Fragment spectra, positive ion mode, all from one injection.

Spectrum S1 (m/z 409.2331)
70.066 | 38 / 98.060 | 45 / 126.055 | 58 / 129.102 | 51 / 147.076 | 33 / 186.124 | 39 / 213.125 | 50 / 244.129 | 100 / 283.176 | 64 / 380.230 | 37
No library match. Formula candidates: C21H33N2O6+, score 0.15. By mass alone: 70.066 C4H8N+. Possible markers: 70.066 (proline immonium). Observed at 1.4 min.

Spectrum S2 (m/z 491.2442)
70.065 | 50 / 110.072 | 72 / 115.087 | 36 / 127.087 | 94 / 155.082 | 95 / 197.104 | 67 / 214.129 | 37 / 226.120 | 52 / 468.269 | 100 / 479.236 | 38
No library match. No formula scored well. By mass alone: 115.087 C5H11N2O+, 70.065 C4H8N+. Possible markers: 70.065 (proline immonium). Observed at 1.5 min.

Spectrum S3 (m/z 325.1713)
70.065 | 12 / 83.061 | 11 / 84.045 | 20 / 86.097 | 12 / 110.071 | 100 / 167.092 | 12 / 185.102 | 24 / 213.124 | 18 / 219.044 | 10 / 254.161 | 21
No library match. No formula scored well. By mass alone: 86.097 C5H12N+, 84.045 C4H6NO+, 83.061 C4H7N2+, 70.065 C4H8N+. Possible markers: 84.045 (glutamate or glutamine fragment). Observed at 1.5 min.

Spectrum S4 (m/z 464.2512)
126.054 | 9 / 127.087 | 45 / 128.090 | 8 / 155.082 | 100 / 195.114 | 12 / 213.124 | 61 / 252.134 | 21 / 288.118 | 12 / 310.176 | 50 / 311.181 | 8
[M+H]+ of C22H33N5O6; probably NCC(=O)N1CCCC1C(=O)N1CCCC1C(=O)N1CCCC1C(=O)N1CCCC1C(=O)O or a near isomer. Class: Polypeptides. Estimated probability 0.77. Observed at 1.5 min.
Candidates for C22H33N5O6 [M+H]+, with the chance of each: NCC(=O)N1CCCC1C(=O)N1CCCC1C(=O)N1CCCC1C(=O)N1CCCC1C(=O)O (0.77); other (0.23)
Fragment ions: 126.054 = C6H8NO2+; 127.087 = C6H11N2O+; 155.082 = C7H11N2O2+; 195.114 = C10H15N2O2+; 213.124 = C10H17N2O3+; 252.134 = C12H18N3O3+; 288.118 = C11H18N3O6+; 310.176 = C15H24N3O4+

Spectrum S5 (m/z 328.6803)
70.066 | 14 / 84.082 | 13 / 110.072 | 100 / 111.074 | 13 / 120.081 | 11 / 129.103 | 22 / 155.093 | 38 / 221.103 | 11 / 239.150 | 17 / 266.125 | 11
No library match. No formula scored well. By mass alone: 120.081 C8H10N+, 70.066 C4H8N+. Observed at 1.6 min.

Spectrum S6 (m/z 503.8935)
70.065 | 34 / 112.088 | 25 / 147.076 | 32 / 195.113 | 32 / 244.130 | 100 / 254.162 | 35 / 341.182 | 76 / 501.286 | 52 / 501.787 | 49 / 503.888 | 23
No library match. No formula scored well. By mass alone: 70.065 C4H8N+. Possible markers: 70.065 (proline immonium). Observed at 1.6 min.

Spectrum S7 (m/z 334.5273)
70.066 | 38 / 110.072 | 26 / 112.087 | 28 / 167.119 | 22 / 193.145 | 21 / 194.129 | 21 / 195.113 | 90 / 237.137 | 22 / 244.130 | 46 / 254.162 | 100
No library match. No formula scored well. By mass alone: 70.066 C4H8N+. Possible markers: 70.066 (proline immonium). Observed at 1.6 min.

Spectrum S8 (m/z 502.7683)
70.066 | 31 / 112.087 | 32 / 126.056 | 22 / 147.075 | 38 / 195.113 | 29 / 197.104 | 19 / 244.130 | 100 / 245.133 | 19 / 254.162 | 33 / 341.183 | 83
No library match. No formula scored well. By mass alone: 147.075 C5H11N2O3+, 126.056 C6H8NO2+, 70.066 C4H8N+. Possible markers: 70.066 (proline immonium). Observed at 1.6 min.

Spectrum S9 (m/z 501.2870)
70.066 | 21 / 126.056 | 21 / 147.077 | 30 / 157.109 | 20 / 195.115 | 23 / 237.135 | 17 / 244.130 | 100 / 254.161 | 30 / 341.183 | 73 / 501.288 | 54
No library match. No formula scored well. By mass alone: 126.056 C6H8NO2+, 70.066 C4H8N+. Possible markers: 70.066 (proline immonium). Observed at 1.6 min.

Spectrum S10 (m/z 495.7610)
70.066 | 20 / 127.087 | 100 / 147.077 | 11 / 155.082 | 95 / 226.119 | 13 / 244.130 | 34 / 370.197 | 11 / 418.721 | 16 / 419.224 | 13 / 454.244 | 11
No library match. No formula scored well. By mass alone: 70.066 C4H8N+. Possible markers: 70.066 (proline immonium). Observed at 1.7 min.

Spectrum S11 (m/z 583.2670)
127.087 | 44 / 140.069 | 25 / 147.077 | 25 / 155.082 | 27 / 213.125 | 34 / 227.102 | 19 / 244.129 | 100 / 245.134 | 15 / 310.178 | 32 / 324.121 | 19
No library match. No formula scored well. By mass alone: 127.087 C6H11N2O+. Observed at 1.8 min.

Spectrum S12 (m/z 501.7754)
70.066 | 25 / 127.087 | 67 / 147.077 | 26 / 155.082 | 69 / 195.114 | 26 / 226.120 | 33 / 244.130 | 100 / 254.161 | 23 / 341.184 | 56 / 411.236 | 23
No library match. No formula scored well. By mass alone: 70.066 C4H8N+. Possible markers: 70.066 (proline immonium). Observed at 1.9 min.

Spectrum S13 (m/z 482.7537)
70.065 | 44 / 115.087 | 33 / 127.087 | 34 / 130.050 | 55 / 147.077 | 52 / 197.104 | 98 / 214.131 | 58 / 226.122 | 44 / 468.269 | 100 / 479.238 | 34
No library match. No formula scored well. By mass alone: 130.050 C5H8NO3+, 127.087 C6H11N2O+, 115.087 C5H11N2O+, 70.065 C4H8N+. Possible markers: 70.065 (proline immonium). Observed at 1.9 min.

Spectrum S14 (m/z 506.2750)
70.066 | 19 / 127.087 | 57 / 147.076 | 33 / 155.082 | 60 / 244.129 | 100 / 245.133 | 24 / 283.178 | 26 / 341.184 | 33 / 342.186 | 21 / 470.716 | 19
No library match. No formula scored well. By mass alone: 70.066 C4H8N+. Possible markers: 70.066 (proline immonium). Observed at 2.0 min.

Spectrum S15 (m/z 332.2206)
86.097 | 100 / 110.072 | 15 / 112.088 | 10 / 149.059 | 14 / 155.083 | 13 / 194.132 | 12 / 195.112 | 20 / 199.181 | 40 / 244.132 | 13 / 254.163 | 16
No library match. No formula scored well. By mass alone: 86.097 C5H12N+. Possible markers: 86.097 (leucine or isoleucine immonium). Observed at 2.2 min.

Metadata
Species: Homo sapiens
Mass spectrometer: maXis
Time: time point 5
Material: saliva
Extract: methanol
Title: SEED - Saliva Metabolomics
Keywords: SEED, Saliva
